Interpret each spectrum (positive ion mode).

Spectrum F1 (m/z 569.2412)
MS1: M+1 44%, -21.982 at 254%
312.3453 -> 5.8, 302.7033 -> 5.8, 240.9834 -> 11.7, 187.0465 -> 6.2, 180.0891 -> 23.8, 179.0859 -> 100.0 C14H11+, 178.0779 -> 62.5 C14H10+•, 102.0919 -> 10.4 C5H12NO+, 101.9233 -> 5.9, 93.1175 -> 5.9, 60.9247 -> 7.7, 60.9222 -> 6.1, 60.8924 -> 7.0, 55.0553 -> 6.6 C4H7+, 52.9214 -> 6.2
C35H34N2NaO4+; most likely C35H34N2O4 as [M+Na]+. No structure assigned. Another ion of the same compound would help confirm this. Eluted at 668 s. Collision energy 55.

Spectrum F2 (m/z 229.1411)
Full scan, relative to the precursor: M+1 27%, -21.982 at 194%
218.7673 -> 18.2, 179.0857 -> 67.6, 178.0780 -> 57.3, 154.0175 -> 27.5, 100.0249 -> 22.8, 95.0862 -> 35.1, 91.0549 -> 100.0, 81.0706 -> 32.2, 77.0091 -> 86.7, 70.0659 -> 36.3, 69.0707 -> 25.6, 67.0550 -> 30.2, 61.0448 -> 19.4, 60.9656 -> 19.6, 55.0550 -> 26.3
No confident formula. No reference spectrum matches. Eluted at 669 s. Collision energy 55.

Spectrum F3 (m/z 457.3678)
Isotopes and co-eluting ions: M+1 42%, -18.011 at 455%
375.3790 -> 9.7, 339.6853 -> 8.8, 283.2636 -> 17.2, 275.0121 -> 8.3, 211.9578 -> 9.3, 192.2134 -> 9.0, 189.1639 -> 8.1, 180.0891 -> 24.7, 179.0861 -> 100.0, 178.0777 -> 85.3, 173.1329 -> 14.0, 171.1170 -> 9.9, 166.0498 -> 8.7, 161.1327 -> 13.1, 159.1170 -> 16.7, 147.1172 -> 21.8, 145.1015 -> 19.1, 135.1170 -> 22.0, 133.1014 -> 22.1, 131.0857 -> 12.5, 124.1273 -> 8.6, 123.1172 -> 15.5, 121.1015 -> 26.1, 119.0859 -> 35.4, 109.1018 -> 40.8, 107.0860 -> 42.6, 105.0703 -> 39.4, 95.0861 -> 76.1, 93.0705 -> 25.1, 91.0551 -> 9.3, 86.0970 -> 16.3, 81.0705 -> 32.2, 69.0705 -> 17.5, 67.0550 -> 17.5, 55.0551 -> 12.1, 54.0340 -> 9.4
By mass alone: 173.1329 C13H17+, 171.1170 C13H15+, 161.1327 C12H17+, 147.1172 C11H15+, 145.1015 C11H13+, 135.1170 C10H15+, 133.1014 C10H13+, 131.0857 C10H11+, 123.1172 C9H15+, 121.1015 C9H13+, 119.0859 C9H11+, 109.1018 C8H13+, 107.0860 C8H11+, 105.0703 C8H9+, 95.0861 C7H11+, 93.0705 C7H9+, 91.0551 C7H7+, 86.0970 C5H12N+, 81.0705 C6H9+, 69.0705 C5H9+, 67.0550 C5H7+, 54.0340 C3H4N+. Commonly read as 86.0970 (leucine or isoleucine immonium), though other structures fit. No confident formula. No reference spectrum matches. Eluted at 670 s. Collision energy 55.

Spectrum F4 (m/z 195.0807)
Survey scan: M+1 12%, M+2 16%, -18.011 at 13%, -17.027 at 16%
195.0807 -> 49.7 C14H11O+ (precursor), 180.9948 -> 2.2, 180.0572 -> 44.3 C13H8O+•, 177.0701 -> 36.9 C14H9+ (H2O lost), 176.0622 -> 10.3 C14H8+•, 169.0648 -> 3.3, 168.0890 -> 7.9, 167.0858 -> 100.0 C13H11+ (CO lost), 166.0779 -> 9.6, 165.0702 -> 31.1 C13H9+ (CH2O lost), 164.9997 -> 2.7, 163.0756 -> 2.9, 152.0623 -> 20.5 C12H8+•, 151.0629 -> 2.6, 139.1121 -> 2.4, 136.0476 -> 3.3, 135.0443 -> 25.0, 134.0603 -> 2.1, 107.0496 -> 5.9 C7H7O+ (C7H4 lost), 105.0704 -> 3.1, 97.0653 -> 6.4, 95.0497 -> 2.1, 93.0705 -> 3.0, 91.0549 -> 7.6 C7H7+, 83.0497 -> 2.1, 81.0707 -> 4.3, 79.0550 -> 2.9, 67.0550 -> 3.0, 58.0660 -> 3.3
C14H11O+; most likely C14H10O as [M+H]+. No structure assigned. Eluted at 671 s. Collision energy 55.
Structure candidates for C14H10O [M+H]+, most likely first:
  9-phenanthrol, Oc1cc2ccccc2c2ccccc12 (6%)
  9,10-epoxy-9,10-dihydrophenanthrene, c1ccc2c(c1)-c1ccccc1C1OC21 (4%)
  1-Hydroxyphenanthrene, Oc1cccc2c1ccc1ccccc12 (3%)
  other (87%)

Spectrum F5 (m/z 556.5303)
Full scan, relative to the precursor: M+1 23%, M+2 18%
304.8709 -> 2.4, 288.1496 -> 3.4, 270.2794 -> 14.5 C17H36NO+, 252.2690 -> 19.0 C17H34N+, 240.2689 -> 10.1 C16H34N+, 180.0892 -> 11.9, 179.0859 -> 100.0, 178.0780 -> 49.8, 135.1169 -> 2.3, 130.0654 -> 12.6, 127.0757 -> 9.6 C7H11O2+, 111.1173 -> 2.3, 110.0718 -> 7.6, 109.1016 -> 9.7 C8H13+, 107.0861 -> 3.8, 105.0703 -> 5.3 C8H9+, 97.1017 -> 9.7 C7H13+, 95.0861 -> 24.2 C7H11+, 93.0706 -> 3.4, 83.0862 -> 13.6 C6H11+, 81.0706 -> 21.7 C6H9+, 79.0550 -> 4.4 C6H7+, 71.0863 -> 4.9 C5H11+, 70.0659 -> 12.1 C4H8N+, 69.0707 -> 20.2 C5H9+, 69.0344 -> 6.3 C4H5O+, 67.0550 -> 19.9 C5H7+, 60.0452 -> 19.3 C2H6NO+, 57.0708 -> 7.1 C4H9+, 56.9657 -> 2.2, 56.0504 -> 2.2, 55.0551 -> 13.1 C4H7+
Ion formula C34H70NO4+; adduct and structure open. Class: Sphingolipids. Eluted at 671 s. Collision energy 55.

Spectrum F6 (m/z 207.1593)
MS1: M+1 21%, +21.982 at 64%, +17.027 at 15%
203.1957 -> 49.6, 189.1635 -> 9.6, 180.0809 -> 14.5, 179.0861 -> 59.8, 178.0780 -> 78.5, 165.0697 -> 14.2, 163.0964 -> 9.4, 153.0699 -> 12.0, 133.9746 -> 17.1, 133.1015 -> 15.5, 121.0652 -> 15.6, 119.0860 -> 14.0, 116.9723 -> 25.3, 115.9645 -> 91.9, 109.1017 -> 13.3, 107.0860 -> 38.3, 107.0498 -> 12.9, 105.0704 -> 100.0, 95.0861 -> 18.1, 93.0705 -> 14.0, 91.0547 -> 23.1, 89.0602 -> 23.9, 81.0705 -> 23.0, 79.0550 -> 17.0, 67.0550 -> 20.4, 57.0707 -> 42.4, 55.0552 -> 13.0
Tentative composition C10H23O4+. Eluted at 671 s. Collision energy 55.

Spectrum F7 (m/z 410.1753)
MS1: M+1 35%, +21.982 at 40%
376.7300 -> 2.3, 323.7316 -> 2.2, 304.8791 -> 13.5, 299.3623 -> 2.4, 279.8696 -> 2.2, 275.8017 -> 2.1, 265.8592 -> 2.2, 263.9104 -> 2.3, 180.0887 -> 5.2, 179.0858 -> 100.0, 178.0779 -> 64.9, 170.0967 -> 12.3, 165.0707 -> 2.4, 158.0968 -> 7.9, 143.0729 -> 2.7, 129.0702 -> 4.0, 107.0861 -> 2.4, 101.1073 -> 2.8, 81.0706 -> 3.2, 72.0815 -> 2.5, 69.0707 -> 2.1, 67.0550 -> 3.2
Ranked ion formulas (unconfirmed): C27H24NO3+ 0.81. If right, neutral C27H23NO3, [M+H]+. If C27H24NO3+: main product ions: 179.0858 C14H11+, 170.0967 C12H12N+, 158.0968 C11H12N+. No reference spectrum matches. Eluted at 671 s. Collision energy 55.

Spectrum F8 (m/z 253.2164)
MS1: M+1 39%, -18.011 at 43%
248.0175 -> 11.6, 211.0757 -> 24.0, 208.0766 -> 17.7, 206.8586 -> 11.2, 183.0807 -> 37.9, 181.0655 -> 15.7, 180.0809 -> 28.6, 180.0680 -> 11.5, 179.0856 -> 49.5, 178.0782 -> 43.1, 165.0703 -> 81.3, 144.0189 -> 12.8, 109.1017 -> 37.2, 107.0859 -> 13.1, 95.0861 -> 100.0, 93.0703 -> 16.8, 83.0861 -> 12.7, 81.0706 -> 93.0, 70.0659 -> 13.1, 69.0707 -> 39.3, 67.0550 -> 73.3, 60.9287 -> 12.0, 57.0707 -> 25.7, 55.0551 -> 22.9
By mass alone: 109.1017 C8H13+, 107.0859 C8H11+, 95.0861 C7H11+, 93.0703 C7H9+, 83.0861 C6H11+, 81.0706 C6H9+, 67.0550 C5H7+. No confident formula. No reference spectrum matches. Eluted at 673 s. Collision energy 55.

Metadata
Sample origin: Bacteroides thetaiotaomicron
MS platform: Thermo Q-Exactive HF
Preparation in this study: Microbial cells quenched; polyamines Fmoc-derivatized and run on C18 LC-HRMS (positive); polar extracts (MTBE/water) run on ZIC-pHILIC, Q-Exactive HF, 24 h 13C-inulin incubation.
Material: microbial cells
Method: Fmoc-derivatization-LC-HRMS
Treatment: 13C-labelled inulin tracer
Strain: ATCC 29148
Time: 24 h
Project: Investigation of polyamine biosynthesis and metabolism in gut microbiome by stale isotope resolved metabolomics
